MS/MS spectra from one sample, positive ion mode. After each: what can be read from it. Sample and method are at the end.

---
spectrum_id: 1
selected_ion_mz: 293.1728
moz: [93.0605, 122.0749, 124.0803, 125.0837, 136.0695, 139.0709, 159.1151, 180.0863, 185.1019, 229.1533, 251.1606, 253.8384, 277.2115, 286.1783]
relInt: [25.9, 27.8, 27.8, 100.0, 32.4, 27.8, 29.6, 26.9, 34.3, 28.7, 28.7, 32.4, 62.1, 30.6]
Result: Tentative composition C17H25O4+. This scan alone may not settle the call. Some main peaks are unassigned, so the spectrum may be mixed. Retention time: 246 s.

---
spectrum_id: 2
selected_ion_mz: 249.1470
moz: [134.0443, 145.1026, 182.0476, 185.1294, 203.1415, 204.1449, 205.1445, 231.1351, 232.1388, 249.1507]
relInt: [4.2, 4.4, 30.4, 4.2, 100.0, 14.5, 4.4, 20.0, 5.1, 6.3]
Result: Likely formula C15H20O3 ([M+H]+, ion C15H21O3+). This scan alone may not settle the call. Retention time: 272 s.
Peaks:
  m/z 203.1415 C14H19O+ (CH2O2 lost)

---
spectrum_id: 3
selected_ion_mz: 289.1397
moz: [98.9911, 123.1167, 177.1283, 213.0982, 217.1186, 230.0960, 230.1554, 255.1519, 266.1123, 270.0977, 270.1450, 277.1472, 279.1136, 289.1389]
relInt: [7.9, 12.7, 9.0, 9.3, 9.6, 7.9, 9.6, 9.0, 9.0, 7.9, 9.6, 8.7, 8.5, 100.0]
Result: Tentative composition C15H22NaO4+. Retention time: 272 s.

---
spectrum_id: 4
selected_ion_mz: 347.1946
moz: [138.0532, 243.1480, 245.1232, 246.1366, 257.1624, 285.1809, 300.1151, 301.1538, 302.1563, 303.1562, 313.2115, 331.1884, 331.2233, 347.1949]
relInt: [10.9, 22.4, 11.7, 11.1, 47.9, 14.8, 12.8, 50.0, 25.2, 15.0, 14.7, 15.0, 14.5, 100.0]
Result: Precursor loses C2H6O to 301.1538. Retention time: 273 s.

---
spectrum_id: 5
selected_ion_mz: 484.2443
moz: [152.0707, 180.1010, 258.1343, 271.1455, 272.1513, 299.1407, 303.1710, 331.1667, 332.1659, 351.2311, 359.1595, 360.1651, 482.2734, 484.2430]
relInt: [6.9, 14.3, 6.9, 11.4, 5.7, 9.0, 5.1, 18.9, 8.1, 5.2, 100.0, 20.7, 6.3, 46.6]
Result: Tentative composition C26H34N3O6+. Retention time: 273 s.
Peaks:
  m/z 152.0707 C8H10NO2+
  m/z 180.1010 C10H14NO2+
  m/z 258.1343 C12H20NO5+
  m/z 271.1455 C21H19+
  m/z 332.1659 C22H22NO2+
  m/z 351.2311 C24H31O2+
  m/z 359.1595 C19H23N2O5+
  m/z 484.2430 precursor

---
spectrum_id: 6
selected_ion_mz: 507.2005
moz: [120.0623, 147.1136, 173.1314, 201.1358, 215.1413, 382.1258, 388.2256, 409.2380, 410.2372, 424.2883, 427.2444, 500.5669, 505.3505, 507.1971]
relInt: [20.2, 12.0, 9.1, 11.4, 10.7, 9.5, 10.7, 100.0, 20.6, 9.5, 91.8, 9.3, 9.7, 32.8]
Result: Tentative composition C24H36NaO8S+. Retention time: 276 s.

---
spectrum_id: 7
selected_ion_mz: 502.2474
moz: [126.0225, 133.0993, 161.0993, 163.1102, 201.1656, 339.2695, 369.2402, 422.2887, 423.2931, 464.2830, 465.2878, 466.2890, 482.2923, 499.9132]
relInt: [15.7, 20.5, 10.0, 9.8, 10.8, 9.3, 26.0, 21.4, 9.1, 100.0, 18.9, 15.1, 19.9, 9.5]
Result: Tentative composition C21H36N5O9+. This spectrum alone may not be enough to confirm it. Some main peaks are unassigned, so the spectrum may be mixed. Retention time: 277 s.

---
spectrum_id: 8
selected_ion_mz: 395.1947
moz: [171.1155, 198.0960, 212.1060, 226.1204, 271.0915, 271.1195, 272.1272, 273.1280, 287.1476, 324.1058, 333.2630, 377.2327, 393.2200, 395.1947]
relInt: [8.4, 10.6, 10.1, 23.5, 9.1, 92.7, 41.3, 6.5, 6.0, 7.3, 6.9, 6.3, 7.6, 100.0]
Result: Tentative composition C23H27N2O4+. Retention time: 284 s.
Peaks:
  m/z 171.1155 C13H15+
  m/z 212.1060 C14H14NO+
  m/z 226.1204 C15H16NO+
  m/z 272.1272 C16H18NO3+
  m/z 395.1947 precursor

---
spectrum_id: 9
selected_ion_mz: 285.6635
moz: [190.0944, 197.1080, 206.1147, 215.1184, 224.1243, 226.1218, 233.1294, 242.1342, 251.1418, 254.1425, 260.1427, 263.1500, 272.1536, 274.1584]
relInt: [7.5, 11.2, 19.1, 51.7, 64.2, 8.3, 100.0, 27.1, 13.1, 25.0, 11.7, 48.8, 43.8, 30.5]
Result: Not annotated. Retention time: 318 s.

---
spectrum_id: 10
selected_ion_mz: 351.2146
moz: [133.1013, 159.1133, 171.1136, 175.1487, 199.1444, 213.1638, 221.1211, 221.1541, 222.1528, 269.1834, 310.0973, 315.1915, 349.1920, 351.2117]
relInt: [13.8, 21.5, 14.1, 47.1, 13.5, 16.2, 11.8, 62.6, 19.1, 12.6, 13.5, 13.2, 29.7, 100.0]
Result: Precursor loses 2 H2O to 315.1915. By mass alone: 133.1013 C10H13+. Retention time: 321 s.

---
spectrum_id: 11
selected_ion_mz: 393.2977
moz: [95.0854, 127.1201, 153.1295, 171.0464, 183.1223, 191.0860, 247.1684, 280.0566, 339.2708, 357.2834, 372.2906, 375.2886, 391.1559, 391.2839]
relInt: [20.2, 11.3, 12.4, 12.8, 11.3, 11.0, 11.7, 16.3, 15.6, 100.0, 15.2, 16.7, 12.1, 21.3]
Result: Tentative composition C24H41O4+. Some main peaks are unassigned, so the spectrum may be mixed. Retention time: 369 s.

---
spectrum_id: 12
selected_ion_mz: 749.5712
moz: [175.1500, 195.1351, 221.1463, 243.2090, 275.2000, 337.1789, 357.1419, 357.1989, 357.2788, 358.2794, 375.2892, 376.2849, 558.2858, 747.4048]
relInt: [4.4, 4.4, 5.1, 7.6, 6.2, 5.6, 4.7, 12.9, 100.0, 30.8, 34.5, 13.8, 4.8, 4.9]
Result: Tentative composition C48H77O6+. Retention time: 372 s.
Peaks:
  m/z 243.2090 C18H27+
  m/z 275.2000 C18H27O2+
  m/z 337.1789 C22H25O3+
  m/z 357.2788 C24H37O2+
  m/z 375.2892 C24H39O3+

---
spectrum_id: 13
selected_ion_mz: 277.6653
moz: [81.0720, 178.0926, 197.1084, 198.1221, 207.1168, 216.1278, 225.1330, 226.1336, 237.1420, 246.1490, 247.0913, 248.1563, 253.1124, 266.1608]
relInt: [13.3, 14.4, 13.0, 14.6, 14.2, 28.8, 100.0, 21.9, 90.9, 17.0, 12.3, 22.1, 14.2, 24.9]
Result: No annotation. Retention time: 373 s.

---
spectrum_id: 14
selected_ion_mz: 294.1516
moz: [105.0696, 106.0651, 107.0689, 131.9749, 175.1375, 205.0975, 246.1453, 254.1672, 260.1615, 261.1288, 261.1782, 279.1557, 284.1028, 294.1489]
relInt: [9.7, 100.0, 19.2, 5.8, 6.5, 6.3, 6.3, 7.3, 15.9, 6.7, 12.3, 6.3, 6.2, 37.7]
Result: Tentative composition C12H24NO7+. This spectrum alone may not be enough to confirm it. Retention time: 401 s.
Peaks:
  m/z 105.0696 C8H9+
  m/z 106.0651 C7H8N+

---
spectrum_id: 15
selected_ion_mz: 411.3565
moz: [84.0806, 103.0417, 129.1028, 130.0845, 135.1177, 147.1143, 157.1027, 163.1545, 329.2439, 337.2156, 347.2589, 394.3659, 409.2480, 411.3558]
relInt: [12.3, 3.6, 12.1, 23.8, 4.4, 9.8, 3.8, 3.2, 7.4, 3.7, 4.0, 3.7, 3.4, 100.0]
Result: Likely formula C24H46N2O3 ([M+H]+, ion C24H47N2O3+). Retention time: 438 s.

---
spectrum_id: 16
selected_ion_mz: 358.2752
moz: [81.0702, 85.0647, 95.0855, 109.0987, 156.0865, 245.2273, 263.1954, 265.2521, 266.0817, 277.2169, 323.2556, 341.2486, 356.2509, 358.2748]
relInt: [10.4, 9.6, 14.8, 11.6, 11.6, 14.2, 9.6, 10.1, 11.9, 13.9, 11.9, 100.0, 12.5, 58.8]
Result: Tentative composition C23H36NO2+. This scan alone may not settle the call. Retention time: 443 s.
Peaks:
  m/z 81.0702 C6H9+
  m/z 85.0647 C5H9O+
  m/z 95.0855 C7H11+
  m/z 245.2273 C18H29+
  m/z 265.2521 C18H33O+ (C5H3NO lost)
  m/z 277.2169 C18H29O2+ (C5H7N lost)
  m/z 341.2486 C23H33O2+ (NH3 lost)
  m/z 358.2748 precursor

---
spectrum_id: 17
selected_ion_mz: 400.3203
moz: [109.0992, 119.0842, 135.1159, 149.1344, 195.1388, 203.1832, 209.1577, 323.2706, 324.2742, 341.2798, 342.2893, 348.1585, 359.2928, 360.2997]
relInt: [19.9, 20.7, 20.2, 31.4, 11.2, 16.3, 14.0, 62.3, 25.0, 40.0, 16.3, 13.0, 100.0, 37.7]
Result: Tentative composition C26H42NO2+. Retention time: 489 s.
Peaks:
  m/z 119.0842 C9H11+
  m/z 135.1159 C10H15+
  m/z 195.1388 C12H19O2+
  m/z 323.2706 C24H35+ (C2H7NO2 lost)
  m/z 341.2798 C24H37O+ (C2H5NO lost)
  m/z 359.2928 C24H39O2+ (C2H3N lost)

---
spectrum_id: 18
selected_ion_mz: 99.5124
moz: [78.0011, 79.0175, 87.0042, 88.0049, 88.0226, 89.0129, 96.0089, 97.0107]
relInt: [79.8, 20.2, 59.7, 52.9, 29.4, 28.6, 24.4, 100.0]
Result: Unassigned. Retention time: 497 s.

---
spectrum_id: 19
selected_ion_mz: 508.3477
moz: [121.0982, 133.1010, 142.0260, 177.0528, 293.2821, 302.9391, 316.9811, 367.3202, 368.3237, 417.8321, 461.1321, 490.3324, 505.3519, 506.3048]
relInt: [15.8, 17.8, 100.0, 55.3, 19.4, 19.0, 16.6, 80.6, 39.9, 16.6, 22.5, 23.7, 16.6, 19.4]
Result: By mass alone: 133.1010 C10H13+. Retention time: 514 s.

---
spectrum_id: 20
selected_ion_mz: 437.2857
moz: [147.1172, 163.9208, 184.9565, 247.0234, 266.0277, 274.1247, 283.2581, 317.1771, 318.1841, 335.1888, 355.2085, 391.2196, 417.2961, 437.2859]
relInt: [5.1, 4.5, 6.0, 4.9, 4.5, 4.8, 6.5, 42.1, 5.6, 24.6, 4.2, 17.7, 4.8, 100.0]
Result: By mass alone: 147.1172 C11H15+. Retention time: 514 s.

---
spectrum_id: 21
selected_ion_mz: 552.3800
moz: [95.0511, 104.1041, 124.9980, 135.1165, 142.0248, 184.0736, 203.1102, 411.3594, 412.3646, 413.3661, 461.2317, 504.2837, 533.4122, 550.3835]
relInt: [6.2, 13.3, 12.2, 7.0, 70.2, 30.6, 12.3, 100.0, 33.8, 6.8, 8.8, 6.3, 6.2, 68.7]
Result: Precursor loses C2H8NO4P to 411.3594. By mass alone: 135.1165 C10H15+. Retention time: 518 s.

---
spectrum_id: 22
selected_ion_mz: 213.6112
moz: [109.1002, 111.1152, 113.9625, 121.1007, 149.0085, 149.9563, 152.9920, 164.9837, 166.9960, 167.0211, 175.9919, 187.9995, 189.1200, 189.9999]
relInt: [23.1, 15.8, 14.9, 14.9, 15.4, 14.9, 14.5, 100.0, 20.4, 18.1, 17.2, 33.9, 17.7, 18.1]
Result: Unassigned. Retention time: 529 s.

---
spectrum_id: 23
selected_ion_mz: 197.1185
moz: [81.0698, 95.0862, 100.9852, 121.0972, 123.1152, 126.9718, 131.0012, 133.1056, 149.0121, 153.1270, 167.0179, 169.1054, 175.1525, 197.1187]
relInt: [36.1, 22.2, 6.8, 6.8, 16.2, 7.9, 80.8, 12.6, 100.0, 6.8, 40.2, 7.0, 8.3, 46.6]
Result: By mass alone: 95.0862 C7H11+, 81.0698 C6H9+. Retention time: 540 s.

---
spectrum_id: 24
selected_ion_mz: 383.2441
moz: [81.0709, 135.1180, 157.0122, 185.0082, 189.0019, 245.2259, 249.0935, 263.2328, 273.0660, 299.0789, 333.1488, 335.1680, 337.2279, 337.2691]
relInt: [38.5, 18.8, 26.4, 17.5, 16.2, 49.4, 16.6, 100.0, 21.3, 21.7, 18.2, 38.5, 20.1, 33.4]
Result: By mass alone: 81.0709 C6H9+. Retention time: 553 s.

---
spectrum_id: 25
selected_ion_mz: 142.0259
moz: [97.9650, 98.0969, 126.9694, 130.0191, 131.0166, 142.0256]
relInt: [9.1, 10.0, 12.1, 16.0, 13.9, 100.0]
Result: Tentative composition C2H9NO4P+. Retention time: 555 s.

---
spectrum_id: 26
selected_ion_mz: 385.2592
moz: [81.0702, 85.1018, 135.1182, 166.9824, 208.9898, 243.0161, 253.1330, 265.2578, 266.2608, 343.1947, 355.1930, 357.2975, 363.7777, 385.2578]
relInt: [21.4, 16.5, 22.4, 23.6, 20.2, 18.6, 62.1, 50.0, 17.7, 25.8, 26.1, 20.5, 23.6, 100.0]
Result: By mass alone: 85.1018 C6H13+, 81.0702 C6H9+. Retention time: 587 s.

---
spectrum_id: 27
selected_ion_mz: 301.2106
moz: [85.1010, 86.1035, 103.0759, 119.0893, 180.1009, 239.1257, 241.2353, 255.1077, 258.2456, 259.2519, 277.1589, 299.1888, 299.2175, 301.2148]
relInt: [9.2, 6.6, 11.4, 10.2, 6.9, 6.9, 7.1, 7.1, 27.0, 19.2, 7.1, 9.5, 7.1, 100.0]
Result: Tentative composition C18H30NaO2+. Another ion of the same compound would help confirm this. Retention time: 620 s.

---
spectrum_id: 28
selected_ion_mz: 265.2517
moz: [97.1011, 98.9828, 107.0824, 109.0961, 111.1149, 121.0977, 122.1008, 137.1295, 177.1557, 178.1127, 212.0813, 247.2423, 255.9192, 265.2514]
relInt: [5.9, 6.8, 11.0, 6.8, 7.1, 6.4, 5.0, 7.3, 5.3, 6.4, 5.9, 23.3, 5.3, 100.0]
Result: The ion is C18H33O+. Retention time: 632 s.

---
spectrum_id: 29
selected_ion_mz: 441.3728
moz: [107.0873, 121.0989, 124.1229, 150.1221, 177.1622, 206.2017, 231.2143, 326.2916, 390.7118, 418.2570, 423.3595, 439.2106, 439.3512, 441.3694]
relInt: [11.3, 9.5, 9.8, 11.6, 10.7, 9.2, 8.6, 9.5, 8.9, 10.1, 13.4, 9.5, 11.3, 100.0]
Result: Tentative composition C30H49O2+. Retention time: 665 s.

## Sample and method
Sample origin: Mus musculus
Mass spectrometer: maXis
Preparation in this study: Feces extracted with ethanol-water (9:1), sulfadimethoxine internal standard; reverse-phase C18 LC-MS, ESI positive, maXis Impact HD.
Strain: C57Bl/6
Method: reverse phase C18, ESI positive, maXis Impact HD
Extract: ethanol-water (9:1)
Genotype: wild type
Health: obese only
Antibiotics: none
Material: feces
Treatment: high-fat diet
Time: 6 months
Data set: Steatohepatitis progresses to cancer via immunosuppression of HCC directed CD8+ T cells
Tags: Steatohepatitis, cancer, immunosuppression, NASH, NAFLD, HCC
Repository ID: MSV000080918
